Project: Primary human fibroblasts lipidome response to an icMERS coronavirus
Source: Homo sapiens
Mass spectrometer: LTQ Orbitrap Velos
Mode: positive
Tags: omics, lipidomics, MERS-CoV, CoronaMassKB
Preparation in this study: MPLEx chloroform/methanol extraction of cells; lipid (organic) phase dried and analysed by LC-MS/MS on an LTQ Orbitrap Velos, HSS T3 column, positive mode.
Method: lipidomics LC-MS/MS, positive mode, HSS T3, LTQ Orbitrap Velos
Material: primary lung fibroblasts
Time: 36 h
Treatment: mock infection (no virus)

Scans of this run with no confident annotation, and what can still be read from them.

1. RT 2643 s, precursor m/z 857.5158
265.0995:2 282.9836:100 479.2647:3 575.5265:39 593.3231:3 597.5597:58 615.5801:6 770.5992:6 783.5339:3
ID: C43H79NaO13P+; most likely C43H79O13P as [M+Na]+. No structure assigned. Class: Glycerophospholipids. This scan alone may not settle the call.

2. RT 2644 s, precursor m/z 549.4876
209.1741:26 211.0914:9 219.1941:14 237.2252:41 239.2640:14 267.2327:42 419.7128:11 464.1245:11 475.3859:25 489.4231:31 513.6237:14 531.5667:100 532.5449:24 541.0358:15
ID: Tentative composition C35H65O4+.

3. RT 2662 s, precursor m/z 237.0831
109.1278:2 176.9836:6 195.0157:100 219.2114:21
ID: Probably not a sample metabolite as such: calcium adduct ion, CaC8H21O3S+. This scan alone may not settle the call.

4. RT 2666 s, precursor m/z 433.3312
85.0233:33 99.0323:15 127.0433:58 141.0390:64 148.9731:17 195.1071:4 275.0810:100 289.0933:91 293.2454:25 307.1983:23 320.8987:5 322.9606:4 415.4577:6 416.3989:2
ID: Tentative composition C27H45O4+. This scan alone may not settle the call. Much of the strong signal is not assigned to this ion.

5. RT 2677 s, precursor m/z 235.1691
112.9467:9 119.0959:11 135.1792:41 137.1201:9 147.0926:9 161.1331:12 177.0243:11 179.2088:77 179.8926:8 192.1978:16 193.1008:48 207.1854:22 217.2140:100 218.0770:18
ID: Tentative composition C15H23O2+. This scan alone may not settle the call. Much of the strong signal is not assigned to this ion.

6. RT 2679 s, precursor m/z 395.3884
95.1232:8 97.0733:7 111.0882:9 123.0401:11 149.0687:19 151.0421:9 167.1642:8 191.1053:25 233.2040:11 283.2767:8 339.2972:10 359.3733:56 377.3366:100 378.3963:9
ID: Composition C26H51O2+; not identified further. This scan alone may not settle the call. Much of the strong signal is not assigned to this ion.

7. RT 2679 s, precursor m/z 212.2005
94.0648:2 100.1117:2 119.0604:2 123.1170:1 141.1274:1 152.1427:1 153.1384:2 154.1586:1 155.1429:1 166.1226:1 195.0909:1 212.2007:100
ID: C13H26NO+; most likely C13H25NO as [M+H]+. No structure assigned.
Assigned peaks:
94.0648 = C6H8N+
100.1117 = C6H14N+
123.1170 = C9H15+ loss of C4H11NO
141.1274 = C9H17O+ loss of C4H9N
152.1427 = C10H18N+ loss of C3H8O
154.1586 = C10H20N+ loss of C3H6O
212.2007 = C13H26NO+ (precursor)

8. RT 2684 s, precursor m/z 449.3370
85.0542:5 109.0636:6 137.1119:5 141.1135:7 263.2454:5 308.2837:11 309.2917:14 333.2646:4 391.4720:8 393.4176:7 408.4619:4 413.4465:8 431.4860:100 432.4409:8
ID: Tentative composition C26H45N2O4+. This scan alone may not settle the call. Much of the strong signal is not assigned to this ion.

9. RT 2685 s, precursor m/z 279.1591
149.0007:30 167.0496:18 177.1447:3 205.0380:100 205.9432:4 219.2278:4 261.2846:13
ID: Composition C16H23O4+; not identified further. This scan alone may not settle the call. Much of the strong signal is not assigned to this ion.

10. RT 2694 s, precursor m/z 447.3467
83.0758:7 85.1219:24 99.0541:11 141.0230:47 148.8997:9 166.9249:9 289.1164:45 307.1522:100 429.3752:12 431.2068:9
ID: Tentative composition C28H47O4+. This scan alone may not settle the call. Much of the strong signal is not assigned to this ion.

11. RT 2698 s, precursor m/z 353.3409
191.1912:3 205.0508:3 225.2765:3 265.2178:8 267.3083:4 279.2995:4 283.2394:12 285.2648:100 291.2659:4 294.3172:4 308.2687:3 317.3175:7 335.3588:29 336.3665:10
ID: Tentative composition C23H45O2+. This scan alone may not settle the call. Much of the strong signal is not assigned to this ion.

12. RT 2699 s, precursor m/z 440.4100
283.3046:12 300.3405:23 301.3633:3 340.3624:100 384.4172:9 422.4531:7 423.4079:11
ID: Composition C27H54NO3+; not identified further. This scan alone may not settle the call. Much of the strong signal is not assigned to this ion.

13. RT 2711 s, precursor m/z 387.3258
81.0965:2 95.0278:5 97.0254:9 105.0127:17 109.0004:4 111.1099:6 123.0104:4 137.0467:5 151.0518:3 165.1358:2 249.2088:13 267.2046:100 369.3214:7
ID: Composition C26H43O2+; not identified further. This scan alone may not settle the call. Much of the strong signal is not assigned to this ion.

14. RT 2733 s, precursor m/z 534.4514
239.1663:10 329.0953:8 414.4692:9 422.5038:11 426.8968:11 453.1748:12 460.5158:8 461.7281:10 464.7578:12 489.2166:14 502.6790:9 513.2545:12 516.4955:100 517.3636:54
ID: Tentative composition C33H60NO4+. Much of the strong signal is not assigned to this ion.

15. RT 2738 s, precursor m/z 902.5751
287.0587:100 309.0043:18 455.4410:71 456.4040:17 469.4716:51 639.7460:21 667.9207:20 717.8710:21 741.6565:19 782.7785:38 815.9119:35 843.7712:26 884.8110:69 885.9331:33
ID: Tentative composition C47H85NO13P+. This scan alone may not settle the call.

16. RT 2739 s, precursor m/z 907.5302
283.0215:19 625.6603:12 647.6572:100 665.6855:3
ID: Composition C47H81NaO13P+; not identified further. This scan alone may not settle the call. Much of the strong signal is not assigned to this ion.

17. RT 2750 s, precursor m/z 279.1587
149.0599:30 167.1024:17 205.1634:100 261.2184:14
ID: Tentative composition C16H23O4+. Much of the strong signal is not assigned to this ion.

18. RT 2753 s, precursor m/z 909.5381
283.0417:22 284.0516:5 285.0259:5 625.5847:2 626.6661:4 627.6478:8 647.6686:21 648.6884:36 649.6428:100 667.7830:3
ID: Tentative composition C47H81NaO13P+. The selected precursor is its M+2 isotope peak.

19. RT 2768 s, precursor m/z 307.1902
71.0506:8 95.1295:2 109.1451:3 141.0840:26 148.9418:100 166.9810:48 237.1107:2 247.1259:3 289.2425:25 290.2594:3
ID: Composition C18H27O4+; not identified further. This scan alone may not settle the call. Much of the strong signal is not assigned to this ion.

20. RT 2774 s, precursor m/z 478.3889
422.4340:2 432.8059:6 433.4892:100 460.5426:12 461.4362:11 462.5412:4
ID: Tentative composition C29H52NO4+. This scan alone may not settle the call. Much of the strong signal is not assigned to this ion.

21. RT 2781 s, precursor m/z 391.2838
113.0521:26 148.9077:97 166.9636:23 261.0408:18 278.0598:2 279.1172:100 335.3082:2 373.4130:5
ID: Tentative composition C24H39O4+. This scan alone may not settle the call. Much of the strong signal is not assigned to this ion.

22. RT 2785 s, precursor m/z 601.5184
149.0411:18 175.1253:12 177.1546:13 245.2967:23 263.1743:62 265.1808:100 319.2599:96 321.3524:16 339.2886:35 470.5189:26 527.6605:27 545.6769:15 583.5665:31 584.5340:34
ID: Tentative composition C39H69O4+.

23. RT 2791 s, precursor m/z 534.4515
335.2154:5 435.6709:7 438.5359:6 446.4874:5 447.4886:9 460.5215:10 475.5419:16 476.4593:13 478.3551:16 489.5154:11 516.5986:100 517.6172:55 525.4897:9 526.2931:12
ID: Tentative composition C33H60NO4+. Much of the strong signal is not assigned to this ion.

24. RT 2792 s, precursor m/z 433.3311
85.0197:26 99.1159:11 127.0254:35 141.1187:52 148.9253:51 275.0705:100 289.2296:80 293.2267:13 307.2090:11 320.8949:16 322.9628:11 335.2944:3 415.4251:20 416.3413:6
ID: Tentative composition C27H45O4+. This scan alone may not settle the call. Much of the strong signal is not assigned to this ion.

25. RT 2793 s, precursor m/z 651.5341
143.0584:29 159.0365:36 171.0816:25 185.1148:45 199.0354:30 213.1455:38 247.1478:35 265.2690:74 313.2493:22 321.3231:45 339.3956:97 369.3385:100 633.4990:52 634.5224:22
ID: Tentative composition C43H71O4+. This scan alone may not settle the call.

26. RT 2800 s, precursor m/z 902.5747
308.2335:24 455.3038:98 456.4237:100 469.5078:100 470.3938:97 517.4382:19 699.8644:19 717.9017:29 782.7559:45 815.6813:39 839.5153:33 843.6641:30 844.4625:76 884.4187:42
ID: Tentative composition C47H85NO13P+. Another ion of the same compound would help confirm this.

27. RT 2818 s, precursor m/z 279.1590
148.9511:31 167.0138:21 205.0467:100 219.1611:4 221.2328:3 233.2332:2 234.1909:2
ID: Composition C16H23O4+; not identified further. This scan alone may not settle the call. Much of the strong signal is not assigned to this ion.

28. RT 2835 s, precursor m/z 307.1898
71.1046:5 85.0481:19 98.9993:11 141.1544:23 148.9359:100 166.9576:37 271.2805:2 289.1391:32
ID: Composition C18H27O4+; not identified further. This scan alone may not settle the call. Much of the strong signal is not assigned to this ion.

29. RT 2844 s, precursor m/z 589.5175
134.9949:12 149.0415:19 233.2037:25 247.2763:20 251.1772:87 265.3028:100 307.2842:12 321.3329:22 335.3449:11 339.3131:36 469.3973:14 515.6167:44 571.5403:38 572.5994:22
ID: Composition C38H69O4+; not identified further. This scan alone may not settle the call.
